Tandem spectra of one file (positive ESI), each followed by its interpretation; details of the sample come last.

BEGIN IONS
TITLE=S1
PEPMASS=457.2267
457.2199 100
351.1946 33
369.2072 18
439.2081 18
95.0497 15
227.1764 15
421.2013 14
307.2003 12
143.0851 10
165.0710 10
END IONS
Fragments with one fitting formula: 143.0851 C11H11+, 95.0497 C6H7O+. No confident formula. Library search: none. Eluted at 225 s.

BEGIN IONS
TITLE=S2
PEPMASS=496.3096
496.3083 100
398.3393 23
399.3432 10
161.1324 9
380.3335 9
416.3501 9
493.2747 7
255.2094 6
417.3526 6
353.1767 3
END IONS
Ion C27H46NO5S+, likely [M+H]+ of C27H45NO5S; structure open. Eluted at 225 s.

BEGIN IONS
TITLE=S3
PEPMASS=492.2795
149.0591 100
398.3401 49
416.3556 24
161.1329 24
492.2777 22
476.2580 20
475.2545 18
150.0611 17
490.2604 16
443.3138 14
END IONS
Fragments with one fitting formula: 161.1329 C12H17+. No confident formula. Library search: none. Eluted at 226 s.

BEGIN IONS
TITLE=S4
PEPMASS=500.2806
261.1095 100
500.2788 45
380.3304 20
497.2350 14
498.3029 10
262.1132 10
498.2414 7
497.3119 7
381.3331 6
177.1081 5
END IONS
Ion formula probably C27H43NNaO4S+. This ion alone may not settle the call. Eluted at 227 s.
Annotated peaks: m/z 500.2788 C27H43NNaO4S+ precursor; m/z 261.1095 C13H18NaO4+

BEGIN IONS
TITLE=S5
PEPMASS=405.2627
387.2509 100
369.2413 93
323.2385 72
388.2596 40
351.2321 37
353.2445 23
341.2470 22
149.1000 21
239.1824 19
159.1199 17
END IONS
Ion C24H37O5+, likely [M+H]+ of C24H36O5; structure open. This scan alone may not settle the call. Eluted at 230 s.
Annotated peaks: m/z 388.2596 C24H36O4+•; m/z 387.2509 C24H35O4+; m/z 369.2413 C24H33O3+; m/z 351.2321 C24H31O2+; m/z 341.2470 C23H33O2+

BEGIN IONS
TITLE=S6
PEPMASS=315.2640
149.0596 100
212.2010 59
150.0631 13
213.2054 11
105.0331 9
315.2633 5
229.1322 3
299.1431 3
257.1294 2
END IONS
[M+H]+ of C17H34N2O3; best candidate, uncertain: carboxymethyl-[3-(decanoylamino)propyl]-dimethylazanium, CCCCCCCCCC(=O)NCCC[N+](C)(C)CC(=O)O. This scan alone may not settle the call. Eluted at 231 s.
Annotated peaks: m/z 315.2633 C17H35N2O3+ precursor; m/z 212.2010 C13H26NO+; m/z 149.0596 C9H9O2+; m/z 105.0331 C7H5O+
Structure candidates for C17H35N2O3 [M+H]+, most likely first: 0.68 carboxymethyl-[3-(decanoylamino)propyl]-dimethylazanium, CCCCCCCCCC(=O)NCCC[N+](C)(C)CC(=O)O; 0.32 other

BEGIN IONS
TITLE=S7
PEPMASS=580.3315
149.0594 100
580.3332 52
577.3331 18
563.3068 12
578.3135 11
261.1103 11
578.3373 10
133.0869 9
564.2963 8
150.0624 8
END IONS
Ion formula probably C27H50NO12+. Eluted at 232 s.
Annotated peaks: m/z 580.3332 C27H50NO12+ precursor; m/z 563.3068 C27H47O12+; m/z 149.0594 C9H9O2+

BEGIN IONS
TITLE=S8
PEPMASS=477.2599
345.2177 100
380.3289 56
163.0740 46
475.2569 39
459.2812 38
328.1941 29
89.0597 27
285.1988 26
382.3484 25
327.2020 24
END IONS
Losses from the precursor: C5H8O4 to 345.2177. Fragments with one fitting formula: 89.0597 C4H9O2+. No confident formula. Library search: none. Eluted at 232 s.

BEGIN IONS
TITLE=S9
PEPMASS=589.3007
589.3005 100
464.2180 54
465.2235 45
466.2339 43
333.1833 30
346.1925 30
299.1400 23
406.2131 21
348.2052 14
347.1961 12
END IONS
Ion C33H41N4O6+, likely [M+H]+ of C33H40N4O6; structure open. Likely class: Tetrapyrroles and derivatives. Eluted at 236 s.
Annotated peaks: m/z 589.3005 C33H41N4O6+ precursor; m/z 466.2339 C26H32N3O5+; m/z 465.2235 C26H31N3O5+•; m/z 464.2180 C26H30N3O5+; m/z 406.2131 C24H28N3O3+; m/z 348.2052 C22H26N3O+; m/z 299.1400 C17H19N2O3+
Structure candidates for C33H40N4O6 [M+H]+, most likely first: 0.13 CC=C1C(=CC2=NC(=Cc3[nH]c(CC4NC(=O)C(CC)=C4C)c(C)c3CCC(=O)O)C(CCC(=O)O)=C2C)NC(=O)C1C (in silico); 0.87 other

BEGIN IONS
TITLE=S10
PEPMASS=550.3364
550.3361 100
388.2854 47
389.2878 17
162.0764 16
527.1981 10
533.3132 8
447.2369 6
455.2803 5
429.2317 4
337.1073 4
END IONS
Ion formula probably C30H48NO8+. Eluted at 242 s.
Annotated peaks: m/z 550.3361 C30H48NO8+ precursor; m/z 455.2803 C28H39O5+; m/z 447.2369 C25H35O7+; m/z 388.2854 C24H38NO3+; m/z 162.0764 C6H12NO4+

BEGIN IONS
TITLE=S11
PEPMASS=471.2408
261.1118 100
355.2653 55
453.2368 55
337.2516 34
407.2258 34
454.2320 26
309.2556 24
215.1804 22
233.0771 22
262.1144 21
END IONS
Ion C24H39O7S+, likely [M+H]+ of C24H38O7S; structure open. Eluted at 243 s.

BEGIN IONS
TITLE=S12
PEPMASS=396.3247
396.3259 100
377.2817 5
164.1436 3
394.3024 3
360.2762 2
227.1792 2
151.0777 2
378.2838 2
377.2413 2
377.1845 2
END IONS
Fragments with one fitting formula: 164.1436 C11H18N+. No confident formula. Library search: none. Eluted at 244 s.

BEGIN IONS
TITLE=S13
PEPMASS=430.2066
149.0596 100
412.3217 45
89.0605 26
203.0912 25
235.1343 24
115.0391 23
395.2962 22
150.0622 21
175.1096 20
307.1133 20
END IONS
Composition C20H32NO9+; not identified further. This scan alone may not settle the call. Eluted at 247 s.

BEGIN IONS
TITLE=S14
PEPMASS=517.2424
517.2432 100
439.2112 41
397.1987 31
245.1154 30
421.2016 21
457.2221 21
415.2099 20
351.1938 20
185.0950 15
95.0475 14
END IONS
Ion C28H37O9+, likely [M+H]+ of C28H36O9; structure open. Eluted at 250 s.
Annotated peaks: m/z 517.2432 C28H37O9+ precursor; m/z 457.2221 C26H33O7+; m/z 439.2112 C26H31O6+; m/z 421.2016 C26H29O5+; m/z 415.2099 C24H31O6+; m/z 397.1987 C24H29O5+; m/z 351.1938 C23H27O3+; m/z 185.0950 C13H13O+

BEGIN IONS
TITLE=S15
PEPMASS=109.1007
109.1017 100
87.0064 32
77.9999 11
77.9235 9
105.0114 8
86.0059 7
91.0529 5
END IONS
Composition C8H13+; not identified further. This scan alone may not settle the call. Eluted at 250 s.

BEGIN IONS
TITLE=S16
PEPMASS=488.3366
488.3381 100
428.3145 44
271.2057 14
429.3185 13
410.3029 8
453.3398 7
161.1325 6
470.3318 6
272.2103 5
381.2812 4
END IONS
Composition C29H46NO5+; not identified further. This scan alone may not settle the call. Eluted at 251 s.
Annotated peaks: m/z 488.3381 C29H46NO5+ precursor; m/z 428.3145 C27H42NO3+; m/z 271.2057 C19H27O+; m/z 161.1325 C12H17+

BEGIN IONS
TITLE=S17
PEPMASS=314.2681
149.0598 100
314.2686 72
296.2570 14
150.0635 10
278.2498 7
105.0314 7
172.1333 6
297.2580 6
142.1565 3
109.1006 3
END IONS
Composition C18H36NO3+; not identified further. This scan alone may not settle the call. Eluted at 251 s.

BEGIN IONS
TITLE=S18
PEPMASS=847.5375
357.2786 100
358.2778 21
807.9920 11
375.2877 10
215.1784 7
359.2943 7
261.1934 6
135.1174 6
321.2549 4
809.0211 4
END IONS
Ion formula probably C48H79O10S+. Eluted at 256 s.
Annotated peaks: m/z 375.2877 C24H39O3+; m/z 359.2943 C24H39O2+; m/z 357.2786 C24H37O2+; m/z 215.1784 C16H23+; m/z 135.1174 C10H15+

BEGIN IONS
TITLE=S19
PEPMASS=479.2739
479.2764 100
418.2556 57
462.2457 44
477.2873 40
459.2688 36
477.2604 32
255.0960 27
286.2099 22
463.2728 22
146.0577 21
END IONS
Losses from the precursor: NH3 to 462.2457, HF to 459.2688. No confident formula. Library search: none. Eluted at 256 s.

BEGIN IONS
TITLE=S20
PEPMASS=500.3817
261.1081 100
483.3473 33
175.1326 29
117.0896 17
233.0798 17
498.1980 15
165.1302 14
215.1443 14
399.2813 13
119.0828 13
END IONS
Ion formula probably C24H54NO9+. This scan alone may not settle the call. Some main peaks are unassigned, so the spectrum may be mixed. Eluted at 257 s.

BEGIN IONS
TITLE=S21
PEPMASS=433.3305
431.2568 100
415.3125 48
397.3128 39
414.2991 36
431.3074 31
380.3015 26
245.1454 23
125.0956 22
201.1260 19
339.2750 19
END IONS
Ion formula probably C27H45O4+. Some main peaks are unassigned, so the spectrum may be mixed. Eluted at 260 s.

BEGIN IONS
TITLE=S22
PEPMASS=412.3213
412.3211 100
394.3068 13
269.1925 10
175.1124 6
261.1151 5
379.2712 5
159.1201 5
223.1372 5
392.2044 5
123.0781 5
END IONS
Ion formula probably C27H42NO2+. Eluted at 263 s.

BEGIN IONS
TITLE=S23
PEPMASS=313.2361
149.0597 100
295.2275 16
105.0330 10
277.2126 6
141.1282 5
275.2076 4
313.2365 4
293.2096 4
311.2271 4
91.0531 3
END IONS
Ion C18H33O4+, likely [M+H]+ of C18H32O4; structure open. This scan alone may not settle the call. Eluted at 263 s.
Annotated peaks: m/z 313.2365 C18H33O4+ precursor; m/z 295.2275 C18H31O3+; m/z 149.0597 C9H9O2+; m/z 105.0330 C7H5O+

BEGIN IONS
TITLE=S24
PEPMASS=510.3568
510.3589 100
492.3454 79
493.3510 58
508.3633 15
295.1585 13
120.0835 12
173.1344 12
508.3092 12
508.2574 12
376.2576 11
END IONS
Ion formula probably C32H48NO4+. This scan alone may not settle the call. Eluted at 265 s.

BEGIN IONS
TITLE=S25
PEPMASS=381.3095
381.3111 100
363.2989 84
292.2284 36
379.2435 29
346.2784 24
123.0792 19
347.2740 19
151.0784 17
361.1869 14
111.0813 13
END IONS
Composition C22H41N2O3+; not identified further. This scan alone may not settle the call. Eluted at 266 s.

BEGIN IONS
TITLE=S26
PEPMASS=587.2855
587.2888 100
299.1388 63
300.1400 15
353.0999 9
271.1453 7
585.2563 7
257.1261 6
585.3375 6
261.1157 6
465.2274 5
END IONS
Ion formula probably C33H39N4O6+. Likely class: Tetrapyrroles and derivatives. Eluted at 269 s.
Annotated peaks: m/z 587.2888 C33H39N4O6+ precursor; m/z 299.1388 C17H19N2O3+; m/z 257.1261 C12H19NO5+•
Structure candidates for C33H38N4O6 [M+H]+, most likely first: 0.20 CC=C1C(=Cc2[nH]c(C=c3[nH]c(=CC4=NC(=O)C(CC)=C4C)c(C)c3CCC(=O)O)c(CCC(=O)O)c2C)N=C(O)C1C; 0.80 other

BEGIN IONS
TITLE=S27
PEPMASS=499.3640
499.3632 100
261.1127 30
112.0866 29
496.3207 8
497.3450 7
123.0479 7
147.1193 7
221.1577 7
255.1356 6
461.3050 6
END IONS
Fragments with one fitting formula: 112.0866 C5H10N3+. No confident formula. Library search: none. Eluted at 270 s.

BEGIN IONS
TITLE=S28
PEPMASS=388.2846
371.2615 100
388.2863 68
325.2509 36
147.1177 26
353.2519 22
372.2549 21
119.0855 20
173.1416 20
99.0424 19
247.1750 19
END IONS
Ion formula probably C24H38NO3+. Eluted at 270 s.

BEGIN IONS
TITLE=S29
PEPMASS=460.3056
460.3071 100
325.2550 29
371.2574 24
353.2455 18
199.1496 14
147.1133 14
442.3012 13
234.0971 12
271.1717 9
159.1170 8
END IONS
Composition C27H42NO5+; not identified further. Eluted at 274 s.

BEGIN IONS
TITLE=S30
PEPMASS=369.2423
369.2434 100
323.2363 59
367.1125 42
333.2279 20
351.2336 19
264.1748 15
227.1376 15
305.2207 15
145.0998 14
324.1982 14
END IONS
Composition C24H33O3+; not identified further. Eluted at 278 s.

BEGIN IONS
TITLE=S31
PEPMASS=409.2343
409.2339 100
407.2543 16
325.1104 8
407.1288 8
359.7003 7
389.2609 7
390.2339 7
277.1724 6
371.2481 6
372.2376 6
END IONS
Ion formula probably C24H34NaO4+. This ion alone may not settle the call. Eluted at 278 s.

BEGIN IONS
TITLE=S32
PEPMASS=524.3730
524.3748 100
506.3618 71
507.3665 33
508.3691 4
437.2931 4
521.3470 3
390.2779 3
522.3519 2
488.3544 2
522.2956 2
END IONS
Ion formula probably C33H50NO4+. This scan alone may not settle the call. Eluted at 279 s.
Annotated peaks: m/z 524.3748 C33H50NO4+ precursor; m/z 506.3618 C33H48NO3+

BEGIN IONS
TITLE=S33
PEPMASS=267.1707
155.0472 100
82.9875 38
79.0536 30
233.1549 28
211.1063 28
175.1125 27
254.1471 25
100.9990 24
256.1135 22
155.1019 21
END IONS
Ion formula probably C12H28O4P+. This scan alone may not settle the call. Some main peaks are unassigned, so the spectrum may be mixed. Eluted at 281 s.

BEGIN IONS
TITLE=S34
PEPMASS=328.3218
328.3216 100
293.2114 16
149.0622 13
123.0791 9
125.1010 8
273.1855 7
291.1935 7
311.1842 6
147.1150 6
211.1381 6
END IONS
Ion formula probably C20H42NO2+. This scan alone may not settle the call. Eluted at 281 s.

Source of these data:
Source: Homo sapiens
Mass spectrometer: maXis
Material: feces
Study: Danone fermentation study
Accession: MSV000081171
